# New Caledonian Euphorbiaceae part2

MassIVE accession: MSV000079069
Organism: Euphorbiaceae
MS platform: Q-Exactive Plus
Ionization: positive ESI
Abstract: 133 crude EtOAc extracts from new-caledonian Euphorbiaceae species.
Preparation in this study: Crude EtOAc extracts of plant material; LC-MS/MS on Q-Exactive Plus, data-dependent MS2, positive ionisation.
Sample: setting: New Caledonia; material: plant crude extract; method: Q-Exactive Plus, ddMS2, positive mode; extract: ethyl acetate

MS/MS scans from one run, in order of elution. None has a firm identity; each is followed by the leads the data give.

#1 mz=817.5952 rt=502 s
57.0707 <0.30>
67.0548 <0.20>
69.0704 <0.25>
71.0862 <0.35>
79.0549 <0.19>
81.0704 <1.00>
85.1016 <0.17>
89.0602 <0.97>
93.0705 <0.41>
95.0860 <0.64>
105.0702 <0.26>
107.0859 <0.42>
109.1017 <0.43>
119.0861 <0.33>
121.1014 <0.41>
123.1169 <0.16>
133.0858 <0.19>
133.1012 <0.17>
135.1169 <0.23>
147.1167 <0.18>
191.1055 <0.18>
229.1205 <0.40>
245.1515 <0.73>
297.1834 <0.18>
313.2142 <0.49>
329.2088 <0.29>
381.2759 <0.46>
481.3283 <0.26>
Small ions: 147.1167 C11H15+, 123.1169 C9H15+, 119.0861 C9H11+, 109.1017 C8H13+, 107.0859 C8H11+, 105.0702 C8H9+, 95.0860 C7H11+, 93.0705 C7H9+, 89.0602 C4H9O2+, 85.1016 C6H13+, 81.0704 C6H9+, 79.0549 C6H7+, 69.0704 C5H9+, 67.0548 C5H7+. Often a marker: 89.0602 (polyethylene glycol unit); isomers are possible.

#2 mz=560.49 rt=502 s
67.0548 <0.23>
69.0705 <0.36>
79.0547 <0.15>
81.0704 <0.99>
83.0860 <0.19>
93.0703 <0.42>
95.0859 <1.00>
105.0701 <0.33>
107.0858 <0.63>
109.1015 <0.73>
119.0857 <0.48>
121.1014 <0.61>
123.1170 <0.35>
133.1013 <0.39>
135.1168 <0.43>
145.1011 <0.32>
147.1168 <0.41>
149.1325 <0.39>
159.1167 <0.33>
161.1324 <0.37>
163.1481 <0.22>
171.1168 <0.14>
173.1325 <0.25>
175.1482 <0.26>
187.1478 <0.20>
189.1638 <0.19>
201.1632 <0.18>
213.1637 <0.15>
Small ions: 173.1325 C13H17+, 171.1168 C13H15+, 163.1481 C12H19+, 161.1324 C12H17+, 159.1167 C12H15+, 149.1325 C11H17+, 147.1168 C11H15+, 145.1011 C11H13+, 123.1170 C9H15+, 119.0857 C9H11+, 109.1015 C8H13+, 107.0858 C8H11+, 105.0701 C8H9+, 95.0859 C7H11+, 93.0703 C7H9+, 83.0860 C6H11+, 81.0704 C6H9+, 79.0547 C6H7+, 69.0705 C5H9+, 67.0548 C5H7+.

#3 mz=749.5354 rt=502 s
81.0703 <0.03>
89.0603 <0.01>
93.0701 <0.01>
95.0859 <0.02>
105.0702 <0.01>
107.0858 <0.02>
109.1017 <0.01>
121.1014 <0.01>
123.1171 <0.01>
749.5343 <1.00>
Small ions: 123.1171 C9H15+, 109.1017 C8H13+, 107.0858 C8H11+, 105.0702 C8H9+, 95.0859 C7H11+, 93.0701 C7H9+, 89.0603 C4H9O2+, 81.0703 C6H9+. Often a marker: 89.0603 (polyethylene glycol unit); isomers are possible.

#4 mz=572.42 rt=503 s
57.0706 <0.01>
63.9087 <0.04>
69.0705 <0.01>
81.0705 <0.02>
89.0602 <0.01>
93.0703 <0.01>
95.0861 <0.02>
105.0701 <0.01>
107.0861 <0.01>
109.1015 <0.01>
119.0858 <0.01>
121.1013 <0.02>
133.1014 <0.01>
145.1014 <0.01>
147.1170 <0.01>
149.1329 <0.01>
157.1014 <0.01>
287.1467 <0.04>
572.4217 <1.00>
Small ions: 157.1014 C12H13+, 149.1329 C11H17+, 147.1170 C11H15+, 145.1014 C11H13+, 119.0858 C9H11+, 109.1015 C8H13+, 107.0861 C8H11+, 105.0701 C8H9+, 95.0861 C7H11+, 93.0703 C7H9+, 89.0602 C4H9O2+, 81.0705 C6H9+. Often a marker: 89.0602 (polyethylene glycol unit); isomers are possible.

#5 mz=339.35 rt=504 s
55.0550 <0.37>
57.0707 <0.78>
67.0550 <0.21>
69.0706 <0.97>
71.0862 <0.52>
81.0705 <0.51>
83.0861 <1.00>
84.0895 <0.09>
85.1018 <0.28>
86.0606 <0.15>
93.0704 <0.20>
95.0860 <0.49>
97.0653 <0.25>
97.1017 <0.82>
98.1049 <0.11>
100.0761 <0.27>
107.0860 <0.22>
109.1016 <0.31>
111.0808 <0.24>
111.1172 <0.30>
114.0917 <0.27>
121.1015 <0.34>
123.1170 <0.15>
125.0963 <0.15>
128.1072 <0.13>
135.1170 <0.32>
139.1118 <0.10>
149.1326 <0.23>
Small ions: 139.1118 C9H15O+, 128.1072 C7H14NO+, 125.0963 C8H13O+, 123.1170 C9H15+, 114.0917 C6H12NO+, 111.1172 C8H15+, 111.0808 C7H11O+, 109.1016 C8H13+, 107.0860 C8H11+, 100.0761 C5H10NO+, 97.1017 C7H13+, 97.0653 C6H9O+, 95.0860 C7H11+, 93.0704 C7H9+, 86.0606 C4H8NO+, 85.1018 C6H13+, 83.0861 C6H11+, 81.0705 C6H9+.

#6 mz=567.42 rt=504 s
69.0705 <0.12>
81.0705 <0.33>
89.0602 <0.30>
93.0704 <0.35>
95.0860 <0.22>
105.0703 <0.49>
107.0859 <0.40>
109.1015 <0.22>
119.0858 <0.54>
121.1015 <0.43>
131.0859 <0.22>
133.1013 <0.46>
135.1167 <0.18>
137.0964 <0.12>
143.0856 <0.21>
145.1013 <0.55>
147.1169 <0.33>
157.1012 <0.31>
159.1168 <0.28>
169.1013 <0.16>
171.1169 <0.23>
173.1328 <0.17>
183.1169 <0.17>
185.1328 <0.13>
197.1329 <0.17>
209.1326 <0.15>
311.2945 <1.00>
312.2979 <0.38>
Small ions: 173.1328 C13H17+, 171.1169 C13H15+, 169.1013 C13H13+, 159.1168 C12H15+, 157.1012 C12H13+, 147.1169 C11H15+, 145.1013 C11H13+, 143.0856 C11H11+, 137.0964 C9H13O+, 131.0859 C10H11+, 119.0858 C9H11+, 109.1015 C8H13+, 107.0859 C8H11+, 105.0703 C8H9+, 95.0860 C7H11+, 93.0704 C7H9+, 89.0602 C4H9O2+. Often a marker: 89.0602 (polyethylene glycol unit); isomers are possible.

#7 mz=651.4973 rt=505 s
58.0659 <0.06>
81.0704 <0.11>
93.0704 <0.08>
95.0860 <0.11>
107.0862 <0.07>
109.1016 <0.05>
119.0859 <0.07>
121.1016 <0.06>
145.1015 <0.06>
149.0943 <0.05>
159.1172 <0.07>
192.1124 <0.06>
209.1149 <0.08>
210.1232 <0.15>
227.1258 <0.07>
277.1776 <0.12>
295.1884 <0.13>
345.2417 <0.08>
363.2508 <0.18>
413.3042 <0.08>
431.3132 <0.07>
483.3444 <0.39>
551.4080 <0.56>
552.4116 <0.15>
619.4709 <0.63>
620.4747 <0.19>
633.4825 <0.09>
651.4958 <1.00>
Small ions: 159.1172 C12H15+, 145.1015 C11H13+, 119.0859 C9H11+, 109.1016 C8H13+, 107.0862 C8H11+, 95.0860 C7H11+, 93.0704 C7H9+, 81.0704 C6H9+.

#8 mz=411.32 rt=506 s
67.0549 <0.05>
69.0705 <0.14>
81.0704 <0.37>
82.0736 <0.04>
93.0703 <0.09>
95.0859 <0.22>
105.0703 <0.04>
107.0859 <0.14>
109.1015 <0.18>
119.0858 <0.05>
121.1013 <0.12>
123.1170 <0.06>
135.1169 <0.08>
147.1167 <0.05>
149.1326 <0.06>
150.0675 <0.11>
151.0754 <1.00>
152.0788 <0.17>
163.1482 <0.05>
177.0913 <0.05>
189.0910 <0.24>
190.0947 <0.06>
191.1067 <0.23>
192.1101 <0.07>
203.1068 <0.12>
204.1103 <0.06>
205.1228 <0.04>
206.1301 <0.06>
Small ions: 149.1326 C11H17+, 123.1170 C9H15+, 119.0858 C9H11+, 109.1015 C8H13+, 107.0859 C8H11+, 95.0859 C7H11+, 93.0703 C7H9+, 81.0704 C6H9+.

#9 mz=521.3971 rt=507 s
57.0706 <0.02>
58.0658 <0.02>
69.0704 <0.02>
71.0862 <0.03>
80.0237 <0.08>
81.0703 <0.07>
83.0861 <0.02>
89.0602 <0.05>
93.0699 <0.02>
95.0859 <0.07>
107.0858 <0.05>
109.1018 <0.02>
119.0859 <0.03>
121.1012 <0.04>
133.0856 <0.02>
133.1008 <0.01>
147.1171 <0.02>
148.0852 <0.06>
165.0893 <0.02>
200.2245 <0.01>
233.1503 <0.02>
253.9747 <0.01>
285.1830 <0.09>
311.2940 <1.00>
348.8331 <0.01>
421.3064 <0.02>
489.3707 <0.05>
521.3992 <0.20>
Small ions: 95.0859 C7H11+, 81.0703 C6H9+.

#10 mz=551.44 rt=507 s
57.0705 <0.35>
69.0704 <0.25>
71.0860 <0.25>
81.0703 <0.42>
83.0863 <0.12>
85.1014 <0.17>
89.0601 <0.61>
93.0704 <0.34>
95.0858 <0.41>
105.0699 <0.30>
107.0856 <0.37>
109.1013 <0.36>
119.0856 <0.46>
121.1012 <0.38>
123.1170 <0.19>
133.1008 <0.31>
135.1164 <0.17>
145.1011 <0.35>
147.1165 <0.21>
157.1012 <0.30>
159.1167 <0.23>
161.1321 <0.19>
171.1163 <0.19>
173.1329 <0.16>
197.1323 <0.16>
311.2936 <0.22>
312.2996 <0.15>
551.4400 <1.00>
Small ions: 173.1329 C13H17+, 159.1167 C12H15+, 157.1012 C12H13+, 145.1011 C11H13+, 123.1170 C9H15+, 119.0856 C9H11+, 109.1013 C8H13+, 107.0856 C8H11+, 105.0699 C8H9+, 95.0858 C7H11+, 93.0704 C7H9+, 89.0601 C4H9O2+, 85.1014 C6H13+, 81.0703 C6H9+, 71.0860 C5H11+, 69.0704 C5H9+. Often a marker: 89.0601 (polyethylene glycol unit); isomers are possible.

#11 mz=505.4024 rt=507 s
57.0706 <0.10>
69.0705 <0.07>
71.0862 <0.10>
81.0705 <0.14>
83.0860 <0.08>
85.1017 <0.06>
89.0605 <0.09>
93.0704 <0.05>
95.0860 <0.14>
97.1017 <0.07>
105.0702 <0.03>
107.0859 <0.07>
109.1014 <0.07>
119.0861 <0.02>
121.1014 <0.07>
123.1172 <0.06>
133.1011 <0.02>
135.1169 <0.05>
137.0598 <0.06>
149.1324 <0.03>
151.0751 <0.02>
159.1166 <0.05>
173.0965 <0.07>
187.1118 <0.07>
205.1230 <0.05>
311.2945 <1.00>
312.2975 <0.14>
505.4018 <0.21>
Small ions: 123.1172 C9H15+, 109.1014 C8H13+, 107.0859 C8H11+, 97.1017 C7H13+, 95.0860 C7H11+, 93.0704 C7H9+, 85.1017 C6H13+, 83.0860 C6H11+, 81.0705 C6H9+, 69.0705 C5H9+.

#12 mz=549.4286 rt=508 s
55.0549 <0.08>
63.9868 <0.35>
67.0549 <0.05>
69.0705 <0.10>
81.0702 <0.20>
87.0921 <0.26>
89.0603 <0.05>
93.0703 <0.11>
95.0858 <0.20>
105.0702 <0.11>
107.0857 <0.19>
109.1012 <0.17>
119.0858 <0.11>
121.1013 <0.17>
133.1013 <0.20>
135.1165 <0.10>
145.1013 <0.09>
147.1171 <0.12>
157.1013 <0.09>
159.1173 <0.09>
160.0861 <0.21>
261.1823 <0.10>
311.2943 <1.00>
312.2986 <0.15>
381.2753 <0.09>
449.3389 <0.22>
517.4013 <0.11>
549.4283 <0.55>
Small ions: 159.1173 C12H15+, 157.1013 C12H13+, 147.1171 C11H15+, 145.1013 C11H13+, 119.0858 C9H11+, 109.1012 C8H13+, 107.0857 C8H11+, 105.0702 C8H9+, 95.0858 C7H11+, 93.0703 C7H9+, 89.0603 C4H9O2+, 87.0921 C4H11N2+, 81.0702 C6H9+, 69.0705 C5H9+.

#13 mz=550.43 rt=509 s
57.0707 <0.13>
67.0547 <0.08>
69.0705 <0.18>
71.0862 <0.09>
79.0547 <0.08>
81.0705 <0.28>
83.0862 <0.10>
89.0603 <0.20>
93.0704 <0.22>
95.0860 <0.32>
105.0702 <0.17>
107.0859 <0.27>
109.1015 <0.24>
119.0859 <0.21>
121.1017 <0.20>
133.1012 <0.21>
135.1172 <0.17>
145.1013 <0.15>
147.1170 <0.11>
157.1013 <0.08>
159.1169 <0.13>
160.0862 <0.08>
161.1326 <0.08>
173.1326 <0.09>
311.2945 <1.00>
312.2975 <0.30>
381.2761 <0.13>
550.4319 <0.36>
Small ions: 173.1326 C13H17+, 161.1326 C12H17+, 159.1169 C12H15+, 157.1013 C12H13+, 147.1170 C11H15+, 145.1013 C11H13+, 119.0859 C9H11+, 109.1015 C8H13+, 107.0859 C8H11+, 105.0702 C8H9+, 95.0860 C7H11+, 93.0704 C7H9+, 89.0603 C4H9O2+, 83.0862 C6H11+, 81.0705 C6H9+, 79.0547 C6H7+, 69.0705 C5H9+, 67.0547 C5H7+. Often a marker: 89.0603 (polyethylene glycol unit); isomers are possible.

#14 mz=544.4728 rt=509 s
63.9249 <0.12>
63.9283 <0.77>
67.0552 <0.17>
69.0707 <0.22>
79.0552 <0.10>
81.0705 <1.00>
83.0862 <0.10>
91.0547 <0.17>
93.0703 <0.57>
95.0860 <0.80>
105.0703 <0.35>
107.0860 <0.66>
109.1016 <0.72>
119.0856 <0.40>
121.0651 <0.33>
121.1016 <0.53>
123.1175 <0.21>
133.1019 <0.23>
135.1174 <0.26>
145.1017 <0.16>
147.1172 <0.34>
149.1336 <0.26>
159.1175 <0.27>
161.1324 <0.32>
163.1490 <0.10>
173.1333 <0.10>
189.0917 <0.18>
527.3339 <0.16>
Small ions: 161.1324 C12H17+, 159.1175 C12H15+, 147.1172 C11H15+, 145.1017 C11H13+, 123.1175 C9H15+, 121.0651 C8H9O+, 119.0856 C9H11+, 109.1016 C8H13+, 107.0860 C8H11+, 105.0703 C8H9+, 95.0860 C7H11+, 93.0703 C7H9+, 91.0547 C7H7+, 83.0862 C6H11+, 81.0705 C6H9+. Often a marker: 91.0547 (benzyl or tropylium); isomers are possible.

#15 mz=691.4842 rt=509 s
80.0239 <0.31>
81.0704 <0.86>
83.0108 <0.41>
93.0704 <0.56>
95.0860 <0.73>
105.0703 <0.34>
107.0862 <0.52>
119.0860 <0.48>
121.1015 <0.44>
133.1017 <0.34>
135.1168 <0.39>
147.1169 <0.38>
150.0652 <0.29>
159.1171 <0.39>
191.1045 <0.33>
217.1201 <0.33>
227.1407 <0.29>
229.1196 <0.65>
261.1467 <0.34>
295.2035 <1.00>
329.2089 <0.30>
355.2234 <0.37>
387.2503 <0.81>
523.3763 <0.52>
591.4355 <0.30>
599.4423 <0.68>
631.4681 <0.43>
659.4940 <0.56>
Small ions: 159.1171 C12H15+, 147.1169 C11H15+, 119.0860 C9H11+, 107.0862 C8H11+, 105.0703 C8H9+, 95.0860 C7H11+, 93.0704 C7H9+, 81.0704 C6H9+, 80.0239 C3H2N3+.

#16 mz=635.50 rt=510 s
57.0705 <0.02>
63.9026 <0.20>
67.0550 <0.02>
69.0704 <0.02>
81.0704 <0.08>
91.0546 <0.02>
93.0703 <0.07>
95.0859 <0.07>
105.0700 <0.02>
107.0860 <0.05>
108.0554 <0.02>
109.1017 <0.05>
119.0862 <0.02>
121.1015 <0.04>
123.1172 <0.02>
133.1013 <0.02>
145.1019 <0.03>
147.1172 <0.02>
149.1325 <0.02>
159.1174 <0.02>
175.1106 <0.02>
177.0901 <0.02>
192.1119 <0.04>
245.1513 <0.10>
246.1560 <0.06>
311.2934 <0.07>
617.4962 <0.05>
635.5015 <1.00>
Small ions: 159.1174 C12H15+, 149.1325 C11H17+, 147.1172 C11H15+, 145.1019 C11H13+, 123.1172 C9H15+, 119.0862 C9H11+, 109.1017 C8H13+, 108.0554 C5H6N3+, 107.0860 C8H11+, 105.0700 C8H9+, 95.0859 C7H11+, 93.0703 C7H9+, 91.0546 C7H7+, 81.0704 C6H9+, 69.0704 C5H9+.

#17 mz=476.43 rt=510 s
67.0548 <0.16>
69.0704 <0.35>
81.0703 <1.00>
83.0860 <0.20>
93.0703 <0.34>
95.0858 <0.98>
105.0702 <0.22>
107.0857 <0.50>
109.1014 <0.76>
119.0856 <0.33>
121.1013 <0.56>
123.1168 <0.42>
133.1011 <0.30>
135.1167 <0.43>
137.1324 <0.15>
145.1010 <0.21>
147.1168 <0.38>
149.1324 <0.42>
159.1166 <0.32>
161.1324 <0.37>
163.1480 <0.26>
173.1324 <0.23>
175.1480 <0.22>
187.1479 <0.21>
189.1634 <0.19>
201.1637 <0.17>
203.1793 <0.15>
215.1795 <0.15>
Small ions: 173.1324 C13H17+, 163.1480 C12H19+, 161.1324 C12H17+, 159.1166 C12H15+, 149.1324 C11H17+, 147.1168 C11H15+, 145.1010 C11H13+, 137.1324 C10H17+, 123.1168 C9H15+, 119.0856 C9H11+, 109.1014 C8H13+, 107.0857 C8H11+, 105.0702 C8H9+, 95.0858 C7H11+, 93.0703 C7H9+, 83.0860 C6H11+, 81.0703 C6H9+, 69.0704 C5H9+, 67.0548 C5H7+.

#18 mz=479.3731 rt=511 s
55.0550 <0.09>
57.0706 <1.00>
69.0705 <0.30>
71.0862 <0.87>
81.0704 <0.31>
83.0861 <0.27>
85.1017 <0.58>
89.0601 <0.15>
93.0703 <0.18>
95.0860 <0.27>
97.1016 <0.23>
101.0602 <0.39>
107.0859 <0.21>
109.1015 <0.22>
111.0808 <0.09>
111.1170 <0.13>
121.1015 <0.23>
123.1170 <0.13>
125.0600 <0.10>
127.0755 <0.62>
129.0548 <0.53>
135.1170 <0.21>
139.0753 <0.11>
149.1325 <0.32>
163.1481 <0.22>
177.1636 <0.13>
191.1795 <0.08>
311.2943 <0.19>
Small ions: 163.1481 C12H19+, 149.1325 C11H17+, 129.0548 C6H9O3+, 127.0755 C7H11O2+, 125.0600 C7H9O2+, 123.1170 C9H15+, 111.1170 C8H15+, 111.0808 C7H11O+, 109.1015 C8H13+, 107.0859 C8H11+, 101.0602 C5H9O2+, 97.1016 C7H13+, 95.0860 C7H11+, 93.0703 C7H9+, 89.0601 C4H9O2+, 85.1017 C6H13+, 83.0861 C6H11+, 81.0704 C6H9+, 71.0862 C5H11+.

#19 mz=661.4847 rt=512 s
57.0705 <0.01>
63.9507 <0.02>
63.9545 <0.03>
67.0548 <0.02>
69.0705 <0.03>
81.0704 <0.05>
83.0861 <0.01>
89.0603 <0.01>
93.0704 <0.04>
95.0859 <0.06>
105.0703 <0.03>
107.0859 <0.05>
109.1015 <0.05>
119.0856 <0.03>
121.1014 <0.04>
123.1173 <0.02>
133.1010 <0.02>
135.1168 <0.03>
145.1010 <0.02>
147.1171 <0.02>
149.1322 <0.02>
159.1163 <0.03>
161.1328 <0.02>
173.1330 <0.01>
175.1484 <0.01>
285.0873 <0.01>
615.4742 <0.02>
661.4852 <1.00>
Small ions: 173.1330 C13H17+, 161.1328 C12H17+, 147.1171 C11H15+, 145.1010 C11H13+, 123.1173 C9H15+, 119.0856 C9H11+, 109.1015 C8H13+, 107.0859 C8H11+, 105.0703 C8H9+, 95.0859 C7H11+, 93.0704 C7H9+, 89.0603 C4H9O2+, 83.0861 C6H11+, 81.0704 C6H9+, 67.0548 C5H7+. Often a marker: 89.0603 (polyethylene glycol unit); isomers are possible.
